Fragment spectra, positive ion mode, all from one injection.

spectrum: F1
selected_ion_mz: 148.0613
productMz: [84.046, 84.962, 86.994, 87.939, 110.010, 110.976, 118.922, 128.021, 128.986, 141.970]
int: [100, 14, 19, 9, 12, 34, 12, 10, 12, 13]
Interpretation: [M+H]+ of C5H9NO4; best candidate, uncertain: glutamic acid, NC(CCC(=O)O)C(=O)O. RT = 0.3 min

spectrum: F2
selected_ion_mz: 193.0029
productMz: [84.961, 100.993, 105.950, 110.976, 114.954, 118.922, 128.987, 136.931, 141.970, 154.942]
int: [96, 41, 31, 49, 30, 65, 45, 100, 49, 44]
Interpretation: Mass differences fit CH2O2 + H2O to 128.987. RT = 0.3 min

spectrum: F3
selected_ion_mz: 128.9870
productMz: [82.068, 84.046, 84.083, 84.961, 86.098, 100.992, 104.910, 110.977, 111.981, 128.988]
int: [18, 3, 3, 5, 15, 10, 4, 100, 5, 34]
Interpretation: Mass differences fit H2O to 110.977, CO to 100.992. RT = 0.3 min

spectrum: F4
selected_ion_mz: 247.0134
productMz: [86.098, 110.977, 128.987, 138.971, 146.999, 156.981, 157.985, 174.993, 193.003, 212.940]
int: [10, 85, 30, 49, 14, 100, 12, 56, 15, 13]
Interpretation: Tentative formulas, best first: C6H7N4O5S+, score 0.48; C5H13O7P2+, score 0.35. RT = 0.4 min

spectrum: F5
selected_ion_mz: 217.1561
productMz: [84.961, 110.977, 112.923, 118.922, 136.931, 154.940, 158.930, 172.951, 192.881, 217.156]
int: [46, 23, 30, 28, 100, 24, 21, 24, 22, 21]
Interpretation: No annotation. RT = 0.4 min

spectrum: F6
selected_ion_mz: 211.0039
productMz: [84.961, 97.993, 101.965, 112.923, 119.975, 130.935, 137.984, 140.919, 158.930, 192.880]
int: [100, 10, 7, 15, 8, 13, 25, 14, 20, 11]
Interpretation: Likely inorganic or metal-containing ion. Confidence 0.80. RT = 0.5 min

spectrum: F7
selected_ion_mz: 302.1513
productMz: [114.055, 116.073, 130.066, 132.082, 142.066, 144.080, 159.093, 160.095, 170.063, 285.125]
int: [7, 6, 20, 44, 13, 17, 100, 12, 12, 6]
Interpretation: [M+H]+ of C16H19N3O3; probably trp-pro, NC(Cc1c[nH]c2ccccc12)C(=O)N1CCCC1C(=O)O or a near isomer. Likely class: Carboxylic acids and derivatives. Confidence 0.84. RT = 2.8 min.
Chance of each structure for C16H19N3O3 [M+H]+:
- 84% trp-pro, NC(Cc1c[nH]c2ccccc12)C(=O)N1CCCC1C(=O)O
- 16% none of these
Peaks:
- 114.055 C5H8NO2+
- 116.073 C5H10NO2+
- 130.066 C9H8N+
- 132.082 C9H10N+
- 142.066 C10H8N+
- 159.093 C10H11N2+
- 285.125 C16H17N2O3+

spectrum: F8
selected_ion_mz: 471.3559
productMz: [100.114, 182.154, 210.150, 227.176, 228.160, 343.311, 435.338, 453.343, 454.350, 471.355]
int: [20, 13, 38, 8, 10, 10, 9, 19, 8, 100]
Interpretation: Tentatively NCCCCCCNC(=O)CCCCC(=O)NCCCCCCNC(=O)CCCCC(=O)O or a related isomer (C24H46N4O5, [M+H]+). Confidence 0.51. RT = 3.0 min.
Chance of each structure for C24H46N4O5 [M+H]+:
- 40% NCCCCCCNC(=O)CCCCC(=O)NCCCCCCNC(=O)CCCCC(=O)O
- 60% none of these
Peaks:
- 100.114 C6H14N+
- 210.150 C12H20NO2+
- 227.176 C12H23N2O2+
- 228.160 C12H22NO3+
- 435.338 C24H43N4O3+
- 471.355 precursor

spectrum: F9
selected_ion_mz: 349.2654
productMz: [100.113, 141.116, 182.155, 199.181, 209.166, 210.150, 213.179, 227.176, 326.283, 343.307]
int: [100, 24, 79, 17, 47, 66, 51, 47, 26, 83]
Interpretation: Small ions: 100.113 C6H14N+. RT = 3.4 min

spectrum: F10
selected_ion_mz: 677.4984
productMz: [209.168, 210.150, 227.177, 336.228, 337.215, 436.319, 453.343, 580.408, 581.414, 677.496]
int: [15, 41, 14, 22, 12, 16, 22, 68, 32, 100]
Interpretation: Not annotated. RT = 3.6 min

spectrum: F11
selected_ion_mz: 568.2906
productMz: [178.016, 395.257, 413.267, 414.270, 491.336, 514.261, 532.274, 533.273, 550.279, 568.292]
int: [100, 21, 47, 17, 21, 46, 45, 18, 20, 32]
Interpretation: [M+Na]+ of C27H47NO8S; best candidate, uncertain: CC(CCC(=O)NC(CO)CS(=O)(=O)O)C1CCC2C3C(O)CC4CC(O)CCC4(C)C3CC(O)C12C. Likely class: Steroids and steroid derivatives. Confidence 0.67. RT = 4.3 min.
Chance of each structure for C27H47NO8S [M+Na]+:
- 67% CC(CCC(=O)NC(CO)CS(=O)(=O)O)C1CCC2C3C(O)CC4CC(O)CCC4(C)C3CC(O)C12C
- 33% none of these
Peaks:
- 413.267 C24H38NaO4+
- 568.292 precursor

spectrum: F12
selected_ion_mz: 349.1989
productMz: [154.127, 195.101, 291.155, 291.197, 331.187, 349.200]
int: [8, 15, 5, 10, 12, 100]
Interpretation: Best ion formula, uncertain: C18H30NaO5+. Confidence 0.76. RT = 4.5 min.
Peaks:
- 195.101 C9H16NaO3+
- 291.197 C18H27O3+
- 349.200 precursor

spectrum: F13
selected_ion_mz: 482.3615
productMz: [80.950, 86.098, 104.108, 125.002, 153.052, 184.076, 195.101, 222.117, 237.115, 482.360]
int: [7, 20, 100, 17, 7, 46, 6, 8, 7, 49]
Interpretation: Likely the lipid LPC O-16:0 (C24H52NO6P, [M+H]+). Confidence 0.88. RT = 6.6 min.
Peaks:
- 86.098 C5H12N+
- 104.108 C5H14NO+
- 125.002 C2H6O4P+
- 184.076 C5H15NO4P+
- 482.360 precursor

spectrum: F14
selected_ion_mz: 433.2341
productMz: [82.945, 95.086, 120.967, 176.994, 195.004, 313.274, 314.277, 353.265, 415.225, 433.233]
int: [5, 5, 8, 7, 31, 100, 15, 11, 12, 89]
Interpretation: Composition C19H39NaO7P+; not identified further. RT = 6.8 min

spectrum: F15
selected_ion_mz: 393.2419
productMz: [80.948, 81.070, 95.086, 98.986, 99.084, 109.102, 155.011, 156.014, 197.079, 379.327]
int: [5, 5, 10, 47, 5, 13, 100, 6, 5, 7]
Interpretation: Composition C19H38O6P+; not identified further. Likely class: Glycerophospholipids. Confidence 0.99. RT = 6.8 min.
Peaks:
- 81.070 C6H9+
- 95.086 C7H11+
- 98.986 H4O4P+
- 109.102 C8H13+
- 155.011 C3H8O5P+

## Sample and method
Source given for the study: fish gut microbiome
MS platform: maXis
Study design: Gut microbiome cultures from fish were grown with seaweed and sampled at different times. The design compares early and late time points within experiments E3, E5 and E6, with extraction and resuspension blanks and a standard mix.
Method: maXis LC-MS/MS
Material: gut microbiome culture with seaweed
Data set: Seaweed Digestion Cultures
